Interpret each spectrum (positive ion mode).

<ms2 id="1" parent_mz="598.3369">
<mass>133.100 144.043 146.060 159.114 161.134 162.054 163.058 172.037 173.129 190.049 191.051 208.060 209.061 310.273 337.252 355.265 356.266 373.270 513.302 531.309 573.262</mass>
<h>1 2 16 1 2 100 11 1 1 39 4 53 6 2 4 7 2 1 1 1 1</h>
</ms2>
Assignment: Candidate ion formulas, none certain: C31H52NO8S+, score 0.14. RT 325 s.

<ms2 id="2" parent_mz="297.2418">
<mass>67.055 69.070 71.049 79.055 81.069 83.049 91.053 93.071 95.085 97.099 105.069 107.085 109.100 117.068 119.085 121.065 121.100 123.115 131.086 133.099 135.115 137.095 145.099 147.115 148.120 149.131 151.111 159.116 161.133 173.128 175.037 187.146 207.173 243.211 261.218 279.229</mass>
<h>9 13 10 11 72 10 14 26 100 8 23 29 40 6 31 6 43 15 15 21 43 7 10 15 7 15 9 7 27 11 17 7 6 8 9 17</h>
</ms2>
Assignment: A weak lead: FA 18:1;O2, C18H34O4, [M+H-H2O]+. RT 332 s.
Peak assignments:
  m/z 69.070 C5H9+
  m/z 71.049 C4H7O+
  m/z 79.055 C6H7+
  m/z 81.069 C6H9+
  m/z 83.049 C5H7O+
  m/z 91.053 C7H7+
  m/z 95.085 C7H11+
  m/z 97.099 C7H13+
  m/z 105.069 C8H9+ (loss of C10H24O3)
  m/z 107.085 C8H11+ (loss of C10H22O3)
  m/z 109.100 C8H13+ (loss of C10H20O3)
  m/z 117.068 C9H9+ (loss of C9H24O3)
  m/z 119.085 C9H11+ (loss of C9H22O3)
  m/z 121.065 C8H9O+ (loss of C10H24O2)
  m/z 121.100 C9H13+ (loss of C9H20O3)
  m/z 131.086 C10H11+ (loss of C8H22O3)
  m/z 135.115 C10H15+ (loss of C8H18O3)
  m/z 137.095 C9H13O+ (loss of C9H20O2)
  m/z 145.099 C11H13+ (loss of C7H20O3)
  m/z 147.115 C11H15+ (loss of C7H18O3)
  m/z 149.131 C11H17+ (loss of C7H16O3)
  m/z 151.111 C10H15O+ (loss of C8H18O2)
  m/z 159.116 C12H15+ (loss of C6H18O3)
  m/z 207.173 C14H23O+ (loss of C4H10O2)
  m/z 243.211 C18H27+ (loss of 3 H2O)
  m/z 261.218 C18H29O+ (loss of 2 H2O)
  m/z 279.229 C18H31O2+ (loss of H2O)

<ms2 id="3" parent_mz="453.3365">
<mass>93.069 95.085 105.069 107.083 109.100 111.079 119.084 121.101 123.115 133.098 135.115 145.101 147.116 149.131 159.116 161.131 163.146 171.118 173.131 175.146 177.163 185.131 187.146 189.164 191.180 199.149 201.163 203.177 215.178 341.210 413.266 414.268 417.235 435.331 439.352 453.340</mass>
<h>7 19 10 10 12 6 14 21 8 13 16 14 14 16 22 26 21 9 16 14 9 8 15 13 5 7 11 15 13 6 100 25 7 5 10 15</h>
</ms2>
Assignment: Ion formula C30H45O3+; adduct and structure open. RT 337 s.
Peak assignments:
  m/z 93.069 C7H9+
  m/z 95.085 C7H11+
  m/z 105.069 C8H9+
  m/z 109.100 C8H13+
  m/z 111.079 C7H11O+
  m/z 119.084 C9H11+
  m/z 121.101 C9H13+
  m/z 123.115 C9H15+
  m/z 135.115 C10H15+
  m/z 145.101 C11H13+
  m/z 147.116 C11H15+
  m/z 149.131 C11H17+
  m/z 159.116 C12H15+
  m/z 161.131 C12H17+
  m/z 163.146 C12H19+
  m/z 173.131 C13H17+
  m/z 175.146 C13H19+
  m/z 177.163 C13H21+
  m/z 185.131 C14H17+
  m/z 187.146 C14H19+
  m/z 189.164 C14H21+
  m/z 201.163 C15H21+
  m/z 203.177 C15H23+
  m/z 215.178 C16H23+
  m/z 341.210 C22H29O3+ (loss of C8H16)

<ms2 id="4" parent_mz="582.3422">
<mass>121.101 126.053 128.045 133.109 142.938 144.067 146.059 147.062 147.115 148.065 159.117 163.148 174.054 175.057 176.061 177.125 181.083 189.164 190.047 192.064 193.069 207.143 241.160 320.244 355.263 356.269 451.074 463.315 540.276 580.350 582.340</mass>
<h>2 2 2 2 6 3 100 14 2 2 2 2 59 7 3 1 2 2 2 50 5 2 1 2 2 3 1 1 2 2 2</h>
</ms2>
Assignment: Ion formula C34H48NO7+; adduct and structure open. Likely class: Steroids and steroid derivatives. A better scan would help confirm this. RT 341 s.
Peak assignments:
  m/z 146.059 C9H8NO+
  m/z 174.054 C10H8NO2+
  m/z 192.064 C10H10NO3+
  m/z 582.340 precursor

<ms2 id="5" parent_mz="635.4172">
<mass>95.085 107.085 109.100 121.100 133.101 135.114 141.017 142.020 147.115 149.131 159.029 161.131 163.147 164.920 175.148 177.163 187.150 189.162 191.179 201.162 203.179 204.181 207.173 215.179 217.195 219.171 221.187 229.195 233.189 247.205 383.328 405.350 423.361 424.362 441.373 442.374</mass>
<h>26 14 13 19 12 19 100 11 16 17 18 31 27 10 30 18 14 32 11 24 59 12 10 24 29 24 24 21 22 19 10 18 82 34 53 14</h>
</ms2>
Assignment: Ion C36H59O9+, likely [M+H]+ of C36H58O9; structure open. RT 344 s.
Peak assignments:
  m/z 95.085 C7H11+
  m/z 107.085 C8H11+
  m/z 109.100 C8H13+
  m/z 121.100 C9H13+
  m/z 133.101 C10H13+
  m/z 141.017 C6H5O4+
  m/z 147.115 C11H15+
  m/z 149.131 C11H17+
  m/z 161.131 C12H17+
  m/z 163.147 C12H19+
  m/z 175.148 C13H19+
  m/z 177.163 C13H21+
  m/z 189.162 C14H21+
  m/z 191.179 C14H23+
  m/z 201.162 C15H21+
  m/z 203.179 C15H23+
  m/z 207.173 C14H23O+
  m/z 215.179 C16H23+
  m/z 217.195 C16H25+
  m/z 219.171 C15H23O+
  m/z 221.187 C15H25O+
  m/z 229.195 C17H25+
  m/z 233.189 C16H25O+
  m/z 247.205 C17H27O+
  m/z 383.328 C27H43O+
  m/z 405.350 C30H45+
  m/z 423.361 C30H47O+
  m/z 441.373 C30H49O2+ (loss of C6H10O7)
Structure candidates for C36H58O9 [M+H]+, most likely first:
  soyasapogenol B 3-O-beta-glucuronide, CC1(C)CC(O)C2(C)CCC3(C)C(=CCC4C5(C)CCC(OC6OC(C(=O)O)C(O)C(O)C6O)C(C)(CO)C5CCC43C)C2C1 0.17
  none of these 0.83

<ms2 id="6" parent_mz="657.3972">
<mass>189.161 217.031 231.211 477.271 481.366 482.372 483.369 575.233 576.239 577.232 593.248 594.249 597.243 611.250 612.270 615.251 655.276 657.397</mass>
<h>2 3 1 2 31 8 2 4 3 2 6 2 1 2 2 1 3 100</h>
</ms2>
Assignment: Ion C36H58NaO9+, likely [M+Na]+ of C36H58O9; structure open. RT 345 s.
Peak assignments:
  m/z 217.031 C6H10NaO7+
  m/z 481.366 C32H49O3+ (loss of C4H9NaO6)
  m/z 657.397 precursor
Structure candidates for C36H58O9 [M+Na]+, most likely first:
  soyasapogenol B 3-O-beta-glucuronide, CC1(C)CC(O)C2(C)CCC3(C)C(=CCC4C5(C)CCC(OC6OC(C(=O)O)C(O)C(O)C6O)C(C)(CO)C5CCC43C)C2C1 0.16
  none of these 0.84

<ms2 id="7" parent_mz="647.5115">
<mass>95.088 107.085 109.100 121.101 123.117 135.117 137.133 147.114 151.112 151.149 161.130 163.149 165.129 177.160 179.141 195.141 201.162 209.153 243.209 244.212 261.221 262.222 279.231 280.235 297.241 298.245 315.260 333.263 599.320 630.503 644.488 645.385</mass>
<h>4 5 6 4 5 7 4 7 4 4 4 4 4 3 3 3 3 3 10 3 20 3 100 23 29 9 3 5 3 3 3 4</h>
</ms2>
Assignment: Ion formula probably C36H71O9+. RT 359 s.
Peak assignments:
  m/z 107.085 C8H11+
  m/z 109.100 C8H13+
  m/z 121.101 C9H13+
  m/z 123.117 C9H15+
  m/z 135.117 C10H15+
  m/z 243.209 C18H27+
  m/z 261.221 C18H29O+
  m/z 279.231 C18H31O2+
  m/z 297.241 C18H33O3+
  m/z 333.263 C18H37O5+

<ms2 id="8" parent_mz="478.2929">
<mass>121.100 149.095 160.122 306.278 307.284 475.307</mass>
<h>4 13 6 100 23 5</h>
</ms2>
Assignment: Tentatively GP-NAE 18:2, CCCCCC=CCC=CCCCCCCCC(=O)NCCOP(=O)(O)OCC(O)CO or a related isomer (C23H44NO7P, [M+H]+). Likely class: Glycerophospholipids. RT 363 s.
Peak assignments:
  m/z 121.100 C9H13+
  m/z 149.095 C10H13O+
  m/z 306.278 C20H36NO+ (loss of C3H9O6P)
Structure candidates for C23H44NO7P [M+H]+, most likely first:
  GP-NAE 18:2, CCCCCC=CCC=CCCCCCCCC(=O)NCCOP(=O)(O)OCC(O)CO 0.55
  CCCCCC=CCC=CCCCCCCCC(=O)C(CN)OP(=O)(O)OCC(O)CO 0.04
  none of these 0.41

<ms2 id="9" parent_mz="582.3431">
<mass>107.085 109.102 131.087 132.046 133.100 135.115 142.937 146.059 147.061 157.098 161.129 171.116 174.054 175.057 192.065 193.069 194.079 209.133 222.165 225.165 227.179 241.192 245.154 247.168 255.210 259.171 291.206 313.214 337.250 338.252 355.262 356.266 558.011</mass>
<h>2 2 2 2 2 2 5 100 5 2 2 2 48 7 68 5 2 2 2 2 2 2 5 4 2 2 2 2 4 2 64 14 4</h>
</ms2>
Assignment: Ion C34H48NO7+, likely [M+H]+ of C34H47NO7; structure open. Likely class: Steroids and steroid derivatives. A better scan would help confirm this. RT 364 s.
Peak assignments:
  m/z 146.059 C9H8NO+
  m/z 174.054 C10H8NO2+
  m/z 192.065 C10H10NO3+
  m/z 337.250 C24H33O+
  m/z 355.262 C24H35O2+
Structure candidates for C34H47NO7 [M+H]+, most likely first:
  CC(CCC(=O)O)C1CCC2C3C(O)CC4CC(OC(=O)CC5C(=O)Nc6ccccc65)CCC4(C)C3CC(O)C12C (in silico) 0.15
  none of these 0.85

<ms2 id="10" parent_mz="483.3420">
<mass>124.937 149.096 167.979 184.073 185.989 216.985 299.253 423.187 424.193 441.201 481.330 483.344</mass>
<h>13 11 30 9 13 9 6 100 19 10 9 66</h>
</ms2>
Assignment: Ion formula probably C29H48NaO4+. This ion alone may not settle the call. Much of the strong signal is not assigned to this ion. RT 366 s.

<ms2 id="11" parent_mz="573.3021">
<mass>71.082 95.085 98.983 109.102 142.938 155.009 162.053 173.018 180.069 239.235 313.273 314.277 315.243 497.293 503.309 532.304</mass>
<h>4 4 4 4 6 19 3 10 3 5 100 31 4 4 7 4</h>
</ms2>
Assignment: Likely the lipid LPI 16:0 (C25H49O12P, [M+H]+). RT 375 s.
Peak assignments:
  m/z 155.009 C3H8O5P+
  m/z 239.235 C16H31O+
  m/z 313.273 C19H37O3+

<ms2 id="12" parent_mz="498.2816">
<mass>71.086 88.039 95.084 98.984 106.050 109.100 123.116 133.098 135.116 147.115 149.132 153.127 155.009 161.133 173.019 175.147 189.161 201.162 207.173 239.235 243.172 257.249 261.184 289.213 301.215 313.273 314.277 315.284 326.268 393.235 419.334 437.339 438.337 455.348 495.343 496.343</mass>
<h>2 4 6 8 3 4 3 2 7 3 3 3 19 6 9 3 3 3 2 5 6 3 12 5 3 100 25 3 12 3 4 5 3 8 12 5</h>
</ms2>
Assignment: Likely the lipid LPS 16:0 (C22H44NO9P, [M+H]+). RT 379 s.
Peak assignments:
  m/z 95.084 C7H11+
  m/z 98.984 H4O4P+
  m/z 109.100 C8H13+
  m/z 135.116 C10H15+
  m/z 155.009 C3H8O5P+
  m/z 173.019 C3H10O6P+
  m/z 239.235 C16H31O+
  m/z 243.172 C17H23O+
  m/z 261.184 C17H25O2+
  m/z 289.213 C19H29O2+
  m/z 313.273 C19H37O3+ (loss of C3H8NO6P)
  m/z 326.268 C19H36NO3+ (loss of C3H9O6P)

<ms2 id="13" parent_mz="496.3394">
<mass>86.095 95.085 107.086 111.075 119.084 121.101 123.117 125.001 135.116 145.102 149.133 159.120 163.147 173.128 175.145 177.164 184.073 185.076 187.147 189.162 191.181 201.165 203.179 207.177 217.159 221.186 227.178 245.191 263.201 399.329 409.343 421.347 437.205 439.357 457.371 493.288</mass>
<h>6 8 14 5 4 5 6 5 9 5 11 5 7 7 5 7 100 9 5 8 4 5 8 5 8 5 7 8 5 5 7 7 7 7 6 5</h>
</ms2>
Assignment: Ion formula probably C24H51NO7P+. RT 386 s.
Peak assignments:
  m/z 86.095 C5H12N+
  m/z 95.085 C7H11+
  m/z 107.086 C8H11+
  m/z 119.084 C9H11+
  m/z 121.101 C9H13+
  m/z 135.116 C10H15+
  m/z 163.147 C12H19+
  m/z 184.073 C5H15NO4P+
  m/z 187.147 C14H19+
  m/z 189.162 C14H21+
  m/z 203.179 C15H23+
  m/z 227.178 C17H23+
  m/z 409.343 C22H50O4P+ (loss of C2HNO3)

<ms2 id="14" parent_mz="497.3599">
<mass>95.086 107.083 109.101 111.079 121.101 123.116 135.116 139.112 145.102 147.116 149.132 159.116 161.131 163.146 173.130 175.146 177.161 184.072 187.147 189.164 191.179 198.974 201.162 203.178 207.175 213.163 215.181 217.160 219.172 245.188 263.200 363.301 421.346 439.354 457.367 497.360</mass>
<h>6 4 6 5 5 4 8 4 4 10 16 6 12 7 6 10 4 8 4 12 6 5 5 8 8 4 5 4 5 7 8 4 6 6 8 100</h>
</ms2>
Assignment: Small ions: 159.116 C12H15+, 149.132 C11H17+, 147.116 C11H15+, 135.116 C10H15+, 123.116 C9H15+, 121.101 C9H13+, 109.101 C8H13+. Candidate ion formulas, none certain: C32H49O4+, score 0.33. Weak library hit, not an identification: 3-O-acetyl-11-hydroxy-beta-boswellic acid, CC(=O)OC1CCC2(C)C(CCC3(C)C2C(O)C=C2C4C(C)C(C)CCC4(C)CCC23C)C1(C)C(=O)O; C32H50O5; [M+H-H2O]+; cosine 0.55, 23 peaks. RT 387 s.

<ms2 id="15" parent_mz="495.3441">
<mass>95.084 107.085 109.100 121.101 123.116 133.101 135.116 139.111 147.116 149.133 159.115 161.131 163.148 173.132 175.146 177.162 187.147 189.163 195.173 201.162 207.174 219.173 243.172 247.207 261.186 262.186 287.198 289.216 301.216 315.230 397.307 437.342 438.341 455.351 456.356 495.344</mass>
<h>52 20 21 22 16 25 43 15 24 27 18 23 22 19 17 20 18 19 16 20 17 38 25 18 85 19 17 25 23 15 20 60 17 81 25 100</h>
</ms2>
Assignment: Ion C30H48NaO4+, likely [M+Na]+ of C30H48O4; structure open. RT 412 s.
Peak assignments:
  m/z 95.084 C7H11+
  m/z 107.085 C8H11+
  m/z 109.100 C8H13+
  m/z 121.101 C9H13+
  m/z 123.116 C9H15+
  m/z 133.101 C10H13+
  m/z 135.116 C10H15+
  m/z 139.111 C9H15O+
  m/z 147.116 C11H15+
  m/z 159.115 C12H15+
  m/z 161.131 C12H17+
  m/z 163.148 C12H19+
  m/z 173.132 C13H17+
  m/z 175.146 C13H19+
  m/z 177.162 C13H21+
  m/z 187.147 C14H19+
  m/z 189.163 C14H21+
  m/z 195.173 C13H23O+
  m/z 201.162 C15H21+
  m/z 207.174 C14H23O+
  m/z 219.173 C15H23O+
  m/z 243.172 C17H23O+
  m/z 289.216 C19H29O2+
  m/z 301.216 C20H29O2+ (loss of C10H19NaO2)
  m/z 315.230 C21H31O2+ (loss of C9H17NaO2)
  m/z 438.341 C28H47NaO2+•
  m/z 455.351 C30H47O3+ (loss of HNaO)
  m/z 495.344 precursor
Structure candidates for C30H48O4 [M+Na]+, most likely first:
  Hederagenin, CC1(C)CCC2(C(=O)O)CCC3(C)C(=CCC4C5(C)CCC(O)C(C)(CO)C5CCC43C)C2C1 0.06
  CC1(C)CC(O)C2(C)CCC3(C)C(=CC(=O)C4C5(C)CCC(O)C(C)(CO)C5CCC43C)C2C1 0.05
  Maslinic acid, CC1(C)CCC2(C(=O)O)CCC3(C)C(=CCC4C5(C)CC(O)C(O)C(C)(C)C5CCC43C)C2C1 0.04
  Corosolic acid, CC1CCC2(C(=O)O)CCC3(C)C(=CCC4C5(C)CC(O)C(O)C(C)(C)C5CCC43C)C2C1C 0.03
  none of these 0.82

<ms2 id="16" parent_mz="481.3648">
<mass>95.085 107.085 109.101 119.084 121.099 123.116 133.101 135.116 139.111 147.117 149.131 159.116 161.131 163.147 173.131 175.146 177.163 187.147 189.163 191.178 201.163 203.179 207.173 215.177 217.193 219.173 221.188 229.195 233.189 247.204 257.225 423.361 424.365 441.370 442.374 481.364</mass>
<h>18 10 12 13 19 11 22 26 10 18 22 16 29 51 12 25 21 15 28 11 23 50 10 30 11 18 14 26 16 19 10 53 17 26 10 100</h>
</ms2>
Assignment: Ion C30H50NaO3+, likely [M+Na]+ of C30H50O3; structure open. RT 436 s.
Peak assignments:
  m/z 95.085 C7H11+
  m/z 107.085 C8H11+
  m/z 109.101 C8H13+
  m/z 119.084 C9H11+
  m/z 121.099 C9H13+
  m/z 123.116 C9H15+
  m/z 133.101 C10H13+
  m/z 135.116 C10H15+
  m/z 139.111 C9H15O+
  m/z 147.117 C11H15+
  m/z 149.131 C11H17+
  m/z 159.116 C12H15+
  m/z 161.131 C12H17+
  m/z 163.147 C12H19+
  m/z 173.131 C13H17+
  m/z 177.163 C13H21+
  m/z 187.147 C14H19+
  m/z 189.163 C14H21+
  m/z 191.178 C14H23+
  m/z 201.163 C15H21+
  m/z 203.179 C15H23+
  m/z 207.173 C14H23O+
  m/z 215.177 C16H23+
  m/z 219.173 C15H23O+
  m/z 221.188 C15H25O+
  m/z 229.195 C17H25+
  m/z 233.189 C16H25O+
  m/z 247.204 C17H27O+
  m/z 257.225 C19H29+
  m/z 423.361 C30H47O+ (loss of H3NaO2)
  m/z 481.364 precursor

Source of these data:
Species: Mus musculus
MS platform: maXis
Sex: female
Health: healthy
Extract: 50% methanol
Time: day 10
Material: feces
Method: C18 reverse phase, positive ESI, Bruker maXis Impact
Treatment: Salmonella infection
Study: SEED - Mouse Fecal Samples
